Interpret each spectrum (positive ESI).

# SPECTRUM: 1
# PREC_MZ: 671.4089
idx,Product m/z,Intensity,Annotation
1,73.029,19,C3H5O2+
2,73.065,7,C4H9O+
3,80.055,20,
4,87.044,29,C4H7O2+
5,89.059,67,
6,102.068,57,
7,113.057,6,
8,117.091,10,C6H13O2+
9,124.081,60,
10,131.069,18,
11,133.086,100,
12,134.089,12,
13,144.076,21,
14,146.095,42,
15,155.099,22,
16,166.089,45,
17,168.105,9,
18,175.096,13,
19,177.112,82,
20,178.115,7,
21,188.105,22,
22,190.121,14,
23,193.115,7,
24,199.122,10,C13H15N2+
25,210.117,27,
26,219.126,6,
27,221.138,21,
28,222.795,6,
29,232.130,8,C9H18N3O4+
30,243.143,6,
31,250.799,5,
32,254.148,10,
33,265.159,7,
34,309.191,6,
35,613.341,6,C31H45N6O7+ (loss of C4H10)
36,648.360,9,
$$$$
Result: Tentative composition C35H55N6O7+. The call may need more than this one scan. Eluted at 5.1 min.
Ranked candidates for C35H54N6O7 [M+H]+: 0.13 CC(C)CC(NC(=O)C(Cc1ccccc1)NC(=O)C1CCCN1C(=O)C1CCCN1C(=O)C(NC(=O)C(N)C(C)C)C(C)C)C(=O)O; 0.87 not listed

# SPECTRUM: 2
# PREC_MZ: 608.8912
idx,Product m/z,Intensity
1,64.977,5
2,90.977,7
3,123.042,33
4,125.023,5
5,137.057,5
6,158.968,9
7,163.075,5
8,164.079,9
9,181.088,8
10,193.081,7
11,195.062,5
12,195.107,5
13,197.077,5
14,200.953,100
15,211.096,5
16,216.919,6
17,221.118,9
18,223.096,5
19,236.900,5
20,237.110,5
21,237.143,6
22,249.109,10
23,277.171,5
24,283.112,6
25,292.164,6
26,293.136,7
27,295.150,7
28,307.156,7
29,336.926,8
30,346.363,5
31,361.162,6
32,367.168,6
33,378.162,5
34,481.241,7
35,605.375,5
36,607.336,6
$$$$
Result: Likely inorganic or metal-containing ion. This scan alone may not settle the call. Eluted at 10.8 min.

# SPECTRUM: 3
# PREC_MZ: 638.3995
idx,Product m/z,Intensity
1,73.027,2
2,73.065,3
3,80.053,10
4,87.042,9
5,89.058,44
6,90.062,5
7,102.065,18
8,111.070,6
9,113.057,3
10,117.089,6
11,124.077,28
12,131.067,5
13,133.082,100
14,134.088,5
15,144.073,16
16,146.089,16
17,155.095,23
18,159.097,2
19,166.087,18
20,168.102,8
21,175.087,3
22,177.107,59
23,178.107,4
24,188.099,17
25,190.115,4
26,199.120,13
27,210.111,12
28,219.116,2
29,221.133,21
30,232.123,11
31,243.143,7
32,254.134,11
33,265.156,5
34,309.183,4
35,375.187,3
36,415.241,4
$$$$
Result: Tentative composition C27H60NO15+. Much of the strong signal is not assigned to this ion. Eluted at 4.5 min.

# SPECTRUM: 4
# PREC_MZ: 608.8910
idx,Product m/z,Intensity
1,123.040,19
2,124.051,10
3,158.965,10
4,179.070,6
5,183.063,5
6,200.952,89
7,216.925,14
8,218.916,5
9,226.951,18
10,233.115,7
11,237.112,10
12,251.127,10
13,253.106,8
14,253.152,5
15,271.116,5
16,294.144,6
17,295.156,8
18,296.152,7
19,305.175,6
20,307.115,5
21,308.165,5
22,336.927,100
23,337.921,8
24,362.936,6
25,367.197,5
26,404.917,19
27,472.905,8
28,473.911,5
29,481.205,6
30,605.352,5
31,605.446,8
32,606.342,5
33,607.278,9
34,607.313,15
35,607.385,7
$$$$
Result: Likely inorganic or metal-containing ion. This scan alone may not settle the call. Eluted at 11.4 min.

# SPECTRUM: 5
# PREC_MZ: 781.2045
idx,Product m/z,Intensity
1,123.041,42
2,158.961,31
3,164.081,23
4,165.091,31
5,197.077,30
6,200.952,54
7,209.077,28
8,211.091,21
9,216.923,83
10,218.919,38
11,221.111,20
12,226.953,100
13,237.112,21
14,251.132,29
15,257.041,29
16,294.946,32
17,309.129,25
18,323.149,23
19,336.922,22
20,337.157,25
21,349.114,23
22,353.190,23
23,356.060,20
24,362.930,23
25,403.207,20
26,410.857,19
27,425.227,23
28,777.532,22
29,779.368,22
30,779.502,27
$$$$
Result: Likely siloxane background ion. This scan alone may not settle the call. Eluted at 10.7 min.

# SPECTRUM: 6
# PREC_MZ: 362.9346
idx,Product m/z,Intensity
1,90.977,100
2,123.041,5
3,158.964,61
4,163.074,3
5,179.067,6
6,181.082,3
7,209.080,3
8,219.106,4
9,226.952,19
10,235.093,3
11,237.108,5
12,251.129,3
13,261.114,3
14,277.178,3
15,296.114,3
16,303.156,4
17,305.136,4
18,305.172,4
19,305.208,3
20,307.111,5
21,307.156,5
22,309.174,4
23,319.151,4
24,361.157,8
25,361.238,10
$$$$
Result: Reads as salt cluster ion (C2H9O10SNa6+). Eluted at 11.3 min.

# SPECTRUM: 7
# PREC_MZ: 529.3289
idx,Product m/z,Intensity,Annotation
1,73.029,24,C3H5O2+
2,80.055,27,
3,87.044,13,C4H7O2+
4,89.060,52,C4H9O2+
5,90.065,4,
6,102.068,34,
7,113.060,9,C6H9O2+
8,117.092,6,C6H13O2+
9,120.080,5,
10,124.081,46,
11,131.068,7,
12,133.086,100,
13,134.091,6,
14,144.077,34,
15,146.095,21,
16,155.102,8,
17,160.048,5,
18,166.089,11,
19,168.107,14,
20,177.112,36,
21,179.096,5,
22,188.106,7,
23,190.119,8,
24,199.095,8,C10H15O4+
25,210.115,13,
26,212.132,4,
27,218.095,5,
28,221.137,8,
29,232.130,4,
30,235.795,6,
31,236.115,4,
32,283.109,6,
33,301.156,6,
34,393.206,12,
35,516.780,4,
36,525.294,5,
$$$$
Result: Composition C24H49O12+; not identified further. Eluted at 5.0 min.
Ranked candidates: 0.20 dodecaethylene glycol, OCCOCCOCCOCCOCCOCCOCCOCCOCCOCCOCCOCCO as [M+H-H2O]+; 0.19 18-Crown-6, C1COCCOCCOCCOCCOCCO1 as [2M+H]+; 0.04 C=COCCOCCOCCOCCOCCOCCOCCOCCOCCOCCOCCO as [M+H]+; 0.57 not listed

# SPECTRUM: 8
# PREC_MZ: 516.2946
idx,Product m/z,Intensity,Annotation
1,89.061,51,
2,133.086,75,
3,134.088,8,
4,144.078,80,
5,166.090,66,
6,177.113,35,
7,188.100,27,
8,189.107,9,
9,210.115,8,C8H20NO3S+
10,221.139,34,
11,232.126,10,
12,265.169,9,
13,306.147,8,
14,513.274,100,
15,513.776,37,
16,514.272,29,
$$$$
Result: Tentative composition C26H46NO7S+. This scan alone may not settle the call. Eluted at 4.0 min.

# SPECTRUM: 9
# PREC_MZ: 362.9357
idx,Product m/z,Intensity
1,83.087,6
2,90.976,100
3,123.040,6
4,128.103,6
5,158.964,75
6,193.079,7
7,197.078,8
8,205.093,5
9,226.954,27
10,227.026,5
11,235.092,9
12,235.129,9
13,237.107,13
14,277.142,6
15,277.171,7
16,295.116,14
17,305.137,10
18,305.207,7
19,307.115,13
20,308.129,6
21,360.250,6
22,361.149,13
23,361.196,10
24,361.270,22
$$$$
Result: Likely inorganic or metal-containing ion. Eluted at 10.8 min.

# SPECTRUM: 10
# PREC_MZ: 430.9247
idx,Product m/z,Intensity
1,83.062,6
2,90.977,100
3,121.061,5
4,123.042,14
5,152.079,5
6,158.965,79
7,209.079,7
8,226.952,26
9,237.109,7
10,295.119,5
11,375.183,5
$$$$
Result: Likely inorganic or metal-containing ion. Eluted at 11.0 min.

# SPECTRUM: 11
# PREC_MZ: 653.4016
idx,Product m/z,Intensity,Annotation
1,73.029,7,C3H5O2+
2,80.055,17,
3,87.045,7,C4H7O2+
4,89.060,43,
5,102.067,12,
6,117.091,5,C6H13O2+
7,124.081,27,
8,130.085,5,C6H12NO2+
9,133.087,100,
10,134.089,5,
11,144.077,29,
12,146.093,35,
13,155.098,12,
14,161.118,5,C8H17O3+
15,166.090,24,
16,168.108,7,
17,177.112,70,
18,178.115,6,
19,188.103,28,
20,190.117,7,
21,193.111,7,
22,199.125,12,
23,210.116,8,
24,219.124,8,C10H19O5+
25,221.134,16,
26,232.127,7,
27,235.792,9,
28,243.148,7,C15H19N2O+
29,254.138,6,C13H20NO4+
30,265.168,7,C18H21N2+
31,276.154,5,
32,279.818,8,
33,309.165,5,
34,415.264,5,
35,437.241,5,
36,472.260,5,
$$$$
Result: Tentative composition C34H57N2O10+. Another ion of the same compound would help confirm this. Eluted at 5.2 min.

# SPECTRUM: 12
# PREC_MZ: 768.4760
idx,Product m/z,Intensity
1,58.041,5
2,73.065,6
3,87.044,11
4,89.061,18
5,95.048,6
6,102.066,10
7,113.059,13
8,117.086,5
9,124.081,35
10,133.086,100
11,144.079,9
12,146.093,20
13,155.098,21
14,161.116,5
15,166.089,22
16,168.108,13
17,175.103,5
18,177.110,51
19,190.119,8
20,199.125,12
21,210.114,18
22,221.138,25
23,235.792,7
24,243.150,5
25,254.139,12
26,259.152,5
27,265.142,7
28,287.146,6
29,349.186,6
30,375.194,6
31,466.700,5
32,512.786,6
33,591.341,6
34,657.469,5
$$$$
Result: [M+H]+ of C34H70O18; a weak lead is HO-PEG17-OH, OCCOCCOCCOCCOCCOCCOCCOCCOCCOCCOCCOCCOCCOCCOCCOCCOCCO or something close to it. The selected precursor is its M+1 isotope peak. Eluted at 5.1 min.

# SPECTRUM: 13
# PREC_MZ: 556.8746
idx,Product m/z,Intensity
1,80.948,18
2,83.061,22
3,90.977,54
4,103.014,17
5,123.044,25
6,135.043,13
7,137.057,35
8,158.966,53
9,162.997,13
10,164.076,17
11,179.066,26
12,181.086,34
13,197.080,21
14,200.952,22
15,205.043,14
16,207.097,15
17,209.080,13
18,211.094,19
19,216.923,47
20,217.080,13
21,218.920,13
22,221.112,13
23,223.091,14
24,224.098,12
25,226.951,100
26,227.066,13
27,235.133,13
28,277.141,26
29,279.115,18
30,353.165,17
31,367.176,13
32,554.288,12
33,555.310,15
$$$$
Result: Likely inorganic or metal-containing ion. This scan alone may not settle the call. Eluted at 10.9 min.

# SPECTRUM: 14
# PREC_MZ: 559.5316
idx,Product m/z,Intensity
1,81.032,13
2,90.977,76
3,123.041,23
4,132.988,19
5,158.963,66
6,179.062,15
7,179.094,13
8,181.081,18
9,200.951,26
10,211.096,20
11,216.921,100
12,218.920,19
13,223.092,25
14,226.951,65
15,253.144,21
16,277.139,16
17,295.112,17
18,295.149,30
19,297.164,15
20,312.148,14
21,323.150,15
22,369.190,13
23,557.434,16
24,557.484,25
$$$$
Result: Likely inorganic or metal-containing ion. This scan alone may not settle the call. Eluted at 10.9 min.

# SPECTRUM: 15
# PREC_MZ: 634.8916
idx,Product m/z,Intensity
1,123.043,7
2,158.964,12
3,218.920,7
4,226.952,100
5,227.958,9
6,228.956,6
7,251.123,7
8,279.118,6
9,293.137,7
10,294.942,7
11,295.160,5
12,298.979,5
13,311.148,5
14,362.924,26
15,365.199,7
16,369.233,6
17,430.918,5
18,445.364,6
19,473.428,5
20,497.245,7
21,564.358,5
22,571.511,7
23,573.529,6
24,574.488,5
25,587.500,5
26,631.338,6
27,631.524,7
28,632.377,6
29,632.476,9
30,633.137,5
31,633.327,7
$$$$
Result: Likely inorganic or metal-containing ion. This scan alone may not settle the call. Eluted at 11.2 min.

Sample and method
Sample origin: Homo sapiens
Mass spectrometer: maXis
Clinical group: Crohn's disease
Material: feces
Study: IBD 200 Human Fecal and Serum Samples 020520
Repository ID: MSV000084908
